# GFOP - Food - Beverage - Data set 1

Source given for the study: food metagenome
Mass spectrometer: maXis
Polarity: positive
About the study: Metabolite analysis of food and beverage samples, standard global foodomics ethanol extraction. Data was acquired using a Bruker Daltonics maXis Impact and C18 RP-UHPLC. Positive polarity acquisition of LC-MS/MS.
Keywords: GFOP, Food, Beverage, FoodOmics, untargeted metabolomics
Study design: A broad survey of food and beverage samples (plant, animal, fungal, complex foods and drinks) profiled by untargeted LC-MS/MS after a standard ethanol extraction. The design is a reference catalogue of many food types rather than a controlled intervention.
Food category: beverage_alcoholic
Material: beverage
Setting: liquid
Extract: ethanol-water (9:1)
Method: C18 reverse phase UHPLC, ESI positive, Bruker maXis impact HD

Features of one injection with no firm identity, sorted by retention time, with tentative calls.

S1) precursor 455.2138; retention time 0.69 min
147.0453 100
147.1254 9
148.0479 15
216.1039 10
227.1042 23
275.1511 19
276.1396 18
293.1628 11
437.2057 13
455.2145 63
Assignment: Precursor loses H2O to 437.2057, C6H10O5 to 293.1628, C6H12O6 to 275.1511. Low-mass fragments fit 147.1254 C5H15N4O+. Tentative formulas, best first: C20H31N4O8+ 0.35.

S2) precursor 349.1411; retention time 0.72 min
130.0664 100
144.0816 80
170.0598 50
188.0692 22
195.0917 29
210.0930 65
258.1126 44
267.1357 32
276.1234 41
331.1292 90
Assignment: Ion C17H21N2O6+, likely [M+H]+ of C17H20N2O6; structure open. (p = 0.77).
Fragment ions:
  331.1292 C17H19N2O5+ (H2O lost)
  276.1234 C15H18NO4+ (C2H3NO2 lost)
  267.1357 C13H19N2O4+ (C4H2O2 lost)
  258.1126 C12H18O6+•
  210.0930 C14H12NO+
  144.0816 C10H10N+
  130.0664 C9H8N+

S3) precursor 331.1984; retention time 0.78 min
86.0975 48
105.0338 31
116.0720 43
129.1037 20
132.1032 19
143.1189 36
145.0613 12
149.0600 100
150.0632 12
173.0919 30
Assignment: Best ion formula, uncertain: C14H27N4O5+. The call may need more than this one scan. (p = 0.60).
Fragment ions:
  149.0600 C9H9O2+
  145.0613 C5H9N2O3+
  143.1189 C7H15N2O+
  132.1032 C6H14NO2+
  129.1037 C6H13N2O+
  116.0720 C5H10NO2+
  105.0338 C7H5O+
  86.0975 C5H12N+

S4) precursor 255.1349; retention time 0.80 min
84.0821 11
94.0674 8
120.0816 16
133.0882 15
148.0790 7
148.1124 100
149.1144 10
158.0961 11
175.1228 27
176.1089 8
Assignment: Best ion formula, uncertain: C12H19N2O4+. The call may need more than this one scan. (p = 0.64).
Fragment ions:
  176.1089 C11H14NO+ (CH5NO3 lost)
  148.1124 C10H14N+
  120.0816 C8H10N+
  84.0821 C5H10N+

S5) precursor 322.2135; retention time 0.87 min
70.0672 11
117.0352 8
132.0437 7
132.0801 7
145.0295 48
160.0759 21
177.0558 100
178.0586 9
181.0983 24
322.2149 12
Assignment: [M+H]+ of C17H27N3O3; best candidate, uncertain: COc1cc(C=CC(=O)NCCCCNCCCN)ccc1O. (p = 0.53).
Fragment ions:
  322.2149 precursor
  181.0983 C9H13N2O2+
  177.0558 C10H9O3+
  160.0759 C10H10NO+
  145.0295 C9H5O2+
  117.0352 C8H5O+
Chance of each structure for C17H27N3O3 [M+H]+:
  COc1cc(C=CC(=O)NCCCCNCCCN)ccc1O, p=0.53
  COc1cc(C=CC(=O)NCCCNCCCCN)ccc1O (in silico), p=0.05
  something else, p=0.42

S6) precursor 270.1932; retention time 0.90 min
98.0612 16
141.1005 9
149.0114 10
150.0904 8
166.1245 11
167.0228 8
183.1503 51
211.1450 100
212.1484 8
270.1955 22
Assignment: [M+H]+ of C12H23N5O2; a weak lead is cyclo(L-Leu-Arg), CC(C)CC1NC(=O)C(CCCNC(=N)N)NC1=O or something close to it. (p = 0.51).
Fragment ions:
  270.1955 precursor
  211.1450 C11H19N2O2+ (CH5N3 lost)
  183.1503 C10H19N2O+ (C2H5N3O lost)
  166.1245 C10H16NO+
  98.0612 C5H8NO+
Chance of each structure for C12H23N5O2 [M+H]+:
  cyclo(L-Leu-Arg), CC(C)CC1NC(=O)C(CCCNC(=N)N)NC1=O, p=0.44
  CCC(C)C1NC(=O)C(CCCNC(=N)N)NC1=O (in silico), p=0.07
  something else, p=0.49

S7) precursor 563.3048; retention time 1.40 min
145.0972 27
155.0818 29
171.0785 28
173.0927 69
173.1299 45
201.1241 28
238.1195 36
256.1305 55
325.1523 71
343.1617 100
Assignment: Low-mass fragments fit 173.0927 C7H13N2O3+, 145.0972 C6H13N2O2+.

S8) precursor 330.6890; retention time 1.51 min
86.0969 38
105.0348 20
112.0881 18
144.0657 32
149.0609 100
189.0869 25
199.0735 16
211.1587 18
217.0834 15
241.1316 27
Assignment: Low-mass fragments fit 86.0969 C5H12N+.
